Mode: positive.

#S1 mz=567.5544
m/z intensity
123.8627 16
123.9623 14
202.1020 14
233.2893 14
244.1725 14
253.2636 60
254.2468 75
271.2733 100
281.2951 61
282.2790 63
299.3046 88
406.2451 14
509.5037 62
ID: Ranked ion formulas (unconfirmed): C34H71N4O2+ 0.44. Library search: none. Retention 3222 s.

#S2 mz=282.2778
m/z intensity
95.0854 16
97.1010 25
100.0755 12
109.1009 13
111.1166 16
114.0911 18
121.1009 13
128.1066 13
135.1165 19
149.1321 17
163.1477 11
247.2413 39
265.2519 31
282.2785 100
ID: Tentatively the lipid FA 18:1 amide (C18H35NO, [M+H]+). Estimated probability 0.53. Retention 3228 s.
Peak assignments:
- 95.0854 C7H11+
- 97.1010 C7H13+
- 100.0755 C5H10NO+
- 109.1009 C8H13+
- 111.1166 C8H15+
- 114.0911 C6H12NO+
- 121.1009 C9H13+
- 128.1066 C7H14NO+
- 135.1165 C10H15+
- 149.1321 C11H17+
- 247.2413 C18H31+ loss of H2O + NH3
- 265.2519 C18H33O+ loss of NH3
- 282.2785 precursor

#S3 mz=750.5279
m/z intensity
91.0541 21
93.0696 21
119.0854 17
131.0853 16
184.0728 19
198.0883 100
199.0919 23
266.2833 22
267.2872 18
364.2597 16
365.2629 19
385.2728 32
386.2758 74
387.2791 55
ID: Low-mass fragments fit 131.0853 C10H11+, 119.0854 C9H11+, 93.0696 C7H9+, 91.0541 C7H7+. Commonly read as 91.0541 (benzyl or tropylium), though other structures fit. No formula scored well. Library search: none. Retention 3245 s.

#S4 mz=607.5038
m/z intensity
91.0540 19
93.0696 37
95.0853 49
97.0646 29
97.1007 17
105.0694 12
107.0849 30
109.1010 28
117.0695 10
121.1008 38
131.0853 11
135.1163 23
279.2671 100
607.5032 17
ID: Tentative composition C41H67O3+. Retention 3253 s.
Peak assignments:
- 91.0540 C7H7+
- 93.0696 C7H9+
- 95.0853 C7H11+
- 97.0646 C6H9O+
- 97.1007 C7H13+
- 105.0694 C8H9+
- 107.0849 C8H11+
- 109.1010 C8H13+
- 117.0695 C9H9+
- 121.1008 C9H13+
- 131.0853 C10H11+
- 135.1163 C10H15+
- 279.2671 C19H35O+
- 607.5032 precursor

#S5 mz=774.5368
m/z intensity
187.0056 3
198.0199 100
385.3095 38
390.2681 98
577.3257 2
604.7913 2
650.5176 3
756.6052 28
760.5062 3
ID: Composition C45H77NO7P+; not identified further. Likely class: Glycerophospholipids. A better scan would help confirm this. Estimated probability 0.92. Retention 3262 s.
Peak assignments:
- 385.3095 C26H41O2+

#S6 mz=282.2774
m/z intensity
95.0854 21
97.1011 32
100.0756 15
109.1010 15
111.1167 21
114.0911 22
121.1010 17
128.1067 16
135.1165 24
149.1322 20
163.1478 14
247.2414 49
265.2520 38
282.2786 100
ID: Tentatively the lipid FA 18:1 amide (C18H35NO, [M+H]+). Estimated probability 0.53. Retention 3290 s.
Peak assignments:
- 95.0854 C7H11+
- 97.1011 C7H13+
- 100.0756 C5H10NO+
- 109.1010 C8H13+
- 111.1167 C8H15+
- 114.0911 C6H12NO+
- 121.1010 C9H13+
- 128.1067 C7H14NO+
- 135.1165 C10H15+
- 149.1322 C11H17+
- 247.2414 C18H31+ loss of H2O + NH3
- 265.2520 C18H33O+ loss of NH3
- 282.2786 precursor

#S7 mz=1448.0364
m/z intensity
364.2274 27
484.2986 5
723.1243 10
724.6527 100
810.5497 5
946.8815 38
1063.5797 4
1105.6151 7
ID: Composition C82H149N2O14P2+; not identified further. This ion alone may not settle the call. Some main peaks are unassigned, so the spectrum may be mixed. Retention 3291 s.

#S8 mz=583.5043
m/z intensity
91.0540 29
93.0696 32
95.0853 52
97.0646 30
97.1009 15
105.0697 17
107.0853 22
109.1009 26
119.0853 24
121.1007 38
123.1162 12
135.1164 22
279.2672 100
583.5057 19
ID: Tentative composition C39H67O3+. Estimated probability 0.51. Retention 3291 s.
Peak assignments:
- 91.0540 C7H7+
- 93.0696 C7H9+
- 95.0853 C7H11+
- 97.0646 C6H9O+
- 97.1009 C7H13+
- 105.0697 C8H9+
- 107.0853 C8H11+
- 109.1009 C8H13+
- 119.0853 C9H11+
- 121.1007 C9H13+
- 123.1162 C9H15+
- 135.1164 C10H15+
- 279.2672 C19H35O+
- 583.5057 precursor

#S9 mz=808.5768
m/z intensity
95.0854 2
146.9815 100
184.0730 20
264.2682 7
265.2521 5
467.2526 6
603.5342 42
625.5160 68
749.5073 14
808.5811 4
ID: Tentative composition C44H84NNaO8P+. Likely class: Glycerophospholipids. Estimated probability 0.77. Retention 3299 s.
Peak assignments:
- 146.9815 C2H5NaO4P+
- 264.2682 C18H34N+
- 265.2521 C18H33O+
- 467.2526 C23H41NaO6P+
- 749.5073 C41H75NaO8P+ loss of C3H9N
- 808.5811 precursor

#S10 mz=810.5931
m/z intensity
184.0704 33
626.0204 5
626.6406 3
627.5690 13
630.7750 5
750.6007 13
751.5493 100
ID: Tentatively the lipid PC 38:4 (C46H84NO8P, [M+H]+). A better scan would help confirm this. Estimated probability 0.65. Retention 3303 s.
Peak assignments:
- 627.5690 C42H75O3+
- 751.5493 C43H78NO7P+•

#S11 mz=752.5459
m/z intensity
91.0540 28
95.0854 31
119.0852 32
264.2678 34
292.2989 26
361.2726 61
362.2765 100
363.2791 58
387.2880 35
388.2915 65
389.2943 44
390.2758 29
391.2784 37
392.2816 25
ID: Tentative composition C43H77NO7P+. Likely class: Glycerophospholipids. The selected precursor is its M+2 isotope peak. Estimated probability 0.85. Retention 3304 s.

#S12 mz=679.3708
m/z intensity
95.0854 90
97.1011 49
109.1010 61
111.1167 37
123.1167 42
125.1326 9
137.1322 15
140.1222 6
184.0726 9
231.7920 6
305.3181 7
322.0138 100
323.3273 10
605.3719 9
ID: Low-mass fragments fit 137.1322 C10H17+, 125.1326 C9H17+, 123.1167 C9H15+, 111.1167 C8H15+, 109.1010 C8H13+, 97.1011 C7H13+, 95.0854 C7H11+. No formula scored well. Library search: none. Retention 3305 s.

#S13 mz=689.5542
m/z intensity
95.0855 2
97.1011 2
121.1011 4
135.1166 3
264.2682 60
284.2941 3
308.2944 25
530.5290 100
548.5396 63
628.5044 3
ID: Tentatively the lipid PE-Cer 36:1;O2 (C38H77N2O6P, [M+H]+). Estimated probability 0.56. Retention 3307 s.
Peak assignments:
- 264.2682 C18H34N+
- 308.2944 C20H38NO+
- 530.5290 C36H68NO+
- 548.5396 C36H70NO2+

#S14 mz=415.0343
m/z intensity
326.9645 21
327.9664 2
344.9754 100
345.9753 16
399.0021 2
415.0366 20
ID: Reads as inorganic or metal-containing ion. Estimated probability 0.80. Retention 3312 s.

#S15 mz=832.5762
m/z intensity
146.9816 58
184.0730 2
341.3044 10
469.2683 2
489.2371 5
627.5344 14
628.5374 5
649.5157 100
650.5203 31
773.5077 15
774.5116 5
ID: Tentative composition C46H84NNaO8P+. Likely class: Glycerophospholipids. Estimated probability 0.77. Retention 3315 s.
Peak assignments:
- 146.9816 C2H5NaO4P+
- 341.3044 C21H41O3+
- 489.2371 C25H39NaO6P+
- 627.5344 C41H71O4+
- 773.5077 C43H75NaO8P+ loss of C3H9N

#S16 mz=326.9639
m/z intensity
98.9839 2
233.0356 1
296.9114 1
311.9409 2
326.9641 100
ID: Reads as inorganic or metal-containing ion. A better scan would help confirm this. Estimated probability 0.74. Retention 3319 s.

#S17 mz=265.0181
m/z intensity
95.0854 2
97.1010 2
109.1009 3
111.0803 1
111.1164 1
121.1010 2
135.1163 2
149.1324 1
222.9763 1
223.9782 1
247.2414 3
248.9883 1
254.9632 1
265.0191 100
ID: No formula scored well. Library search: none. Retention 3321 s.

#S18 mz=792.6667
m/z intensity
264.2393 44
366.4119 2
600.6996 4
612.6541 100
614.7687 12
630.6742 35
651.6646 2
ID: Likely the lipid HexCer 42:2;O2 (C48H91NO8, [M+H-H2O]+). A better scan would help confirm this. Estimated probability 0.76. Retention 3324 s.

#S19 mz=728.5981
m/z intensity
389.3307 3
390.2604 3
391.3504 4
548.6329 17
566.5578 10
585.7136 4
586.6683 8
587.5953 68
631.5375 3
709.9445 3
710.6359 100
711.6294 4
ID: Composition C42H82NO8+; not identified further. A better scan would help confirm this. Some main peaks are unassigned, so the spectrum may be mixed. Retention 3327 s.

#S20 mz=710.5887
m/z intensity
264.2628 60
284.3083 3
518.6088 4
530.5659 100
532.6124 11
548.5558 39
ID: Likely the lipid HexCer 36:1;O2 (C42H81NO8, [M+H-H2O]+). Retention 3328 s.

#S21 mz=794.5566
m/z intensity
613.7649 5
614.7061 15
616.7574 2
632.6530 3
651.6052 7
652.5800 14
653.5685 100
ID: Tentative composition C45H79NO8P+. The selected precursor is its M+2 isotope peak. Retention 3331 s.

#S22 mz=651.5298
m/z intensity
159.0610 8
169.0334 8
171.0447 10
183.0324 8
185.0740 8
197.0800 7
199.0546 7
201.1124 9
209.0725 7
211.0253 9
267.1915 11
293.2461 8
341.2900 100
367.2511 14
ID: Composition C43H71O4+; not identified further. A better scan would help confirm this. Some main peaks are unassigned, so the spectrum may be mixed. Retention 3334 s.

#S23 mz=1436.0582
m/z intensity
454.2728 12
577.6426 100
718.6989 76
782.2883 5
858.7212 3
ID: Tentative composition C78H153N2O16P2+. This ion alone may not settle the call. Some main peaks are unassigned, so the spectrum may be mixed. Retention 3335 s.

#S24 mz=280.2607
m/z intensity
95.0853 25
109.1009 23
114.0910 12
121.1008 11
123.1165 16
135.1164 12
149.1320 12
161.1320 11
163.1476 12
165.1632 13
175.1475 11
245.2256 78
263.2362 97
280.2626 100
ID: Tentatively the lipid FA 18:2 amide (C18H33NO, [M+H]+). A better scan would help confirm this. Estimated probability 0.55. Retention 3347 s.
Peak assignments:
- 95.0853 C7H11+
- 109.1009 C8H13+
- 114.0910 C6H12NO+
- 121.1008 C9H13+
- 123.1165 C9H15+
- 135.1164 C10H15+
- 149.1320 C11H17+
- 163.1476 C12H19+
- 165.1632 C12H21+
- 245.2256 C18H29+ loss of H2O + NH3
- 263.2362 C18H31O+ loss of NH3
- 280.2626 precursor

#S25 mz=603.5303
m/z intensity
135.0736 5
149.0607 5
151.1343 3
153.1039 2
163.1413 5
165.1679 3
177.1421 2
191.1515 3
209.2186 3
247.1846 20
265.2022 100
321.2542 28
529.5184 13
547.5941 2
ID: Composition C39H71O4+; not identified further. A better scan would help confirm this. Retention 3360 s.

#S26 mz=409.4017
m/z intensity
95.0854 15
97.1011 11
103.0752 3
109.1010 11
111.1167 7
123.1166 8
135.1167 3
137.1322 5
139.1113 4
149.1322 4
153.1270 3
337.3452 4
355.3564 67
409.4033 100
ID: Ranked ion formulas (unconfirmed): C27H53O2+ 0.88. The first would be C27H52O2 as [M+H]+. Under C27H53O2+: peaks explained: 355.3564 C23H47O2+, 337.3452 C23H45O+, 153.1270 C10H17O+, 149.1322 C11H17+, 139.1113 C9H15O+, 137.1322 C10H17+, 135.1167 C10H15+, 123.1166 C9H15+, 111.1167 C8H15+, 109.1010 C8H13+, 103.0752 C5H11O2+, 97.1011 C7H13+, 95.0854 C7H11+. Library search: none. Retention 3360 s.

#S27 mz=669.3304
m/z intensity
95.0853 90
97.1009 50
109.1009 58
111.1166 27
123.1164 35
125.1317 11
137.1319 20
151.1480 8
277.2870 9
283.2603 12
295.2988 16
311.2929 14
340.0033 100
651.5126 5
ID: Low-mass fragments fit 151.1480 C11H19+, 137.1319 C10H17+, 125.1317 C9H17+, 123.1164 C9H15+, 111.1166 C8H15+, 109.1009 C8H13+, 97.1009 C7H13+, 95.0853 C7H11+. No formula scored well. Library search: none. Retention 3363 s.

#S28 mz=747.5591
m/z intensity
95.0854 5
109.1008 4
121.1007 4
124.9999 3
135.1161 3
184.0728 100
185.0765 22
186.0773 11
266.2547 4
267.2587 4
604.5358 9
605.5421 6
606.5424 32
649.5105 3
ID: Tentative composition C40H80N2O8P+. A better scan would help confirm this. Estimated probability 0.76. Retention 3368 s.
Peak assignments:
- 95.0854 C7H11+
- 109.1008 C8H13+
- 184.0728 C5H15NO4P+
- 606.5424 C38H72NO4+

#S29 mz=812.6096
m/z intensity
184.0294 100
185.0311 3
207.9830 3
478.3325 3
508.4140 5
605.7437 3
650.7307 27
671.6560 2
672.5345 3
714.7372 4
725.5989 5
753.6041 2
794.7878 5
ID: Tentative composition C44H88NNaO8P+. Retention 3370 s.

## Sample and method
Organism or sample type: Mus musculus
Instrument: LTQ Orbitrap Velos
Preparation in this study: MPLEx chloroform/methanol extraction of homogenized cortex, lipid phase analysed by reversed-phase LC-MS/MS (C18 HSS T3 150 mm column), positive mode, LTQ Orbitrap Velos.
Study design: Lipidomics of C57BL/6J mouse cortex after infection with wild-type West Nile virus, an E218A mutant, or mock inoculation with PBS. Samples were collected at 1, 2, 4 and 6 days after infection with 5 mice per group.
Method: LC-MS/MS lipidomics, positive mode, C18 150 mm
Extract: MPLEx chloroform/methanol, lipid phase
Strain: C57BL/6J
Treatment: West Nile virus E218A mutant
Time: 1 days
Material: brain cortex
Project: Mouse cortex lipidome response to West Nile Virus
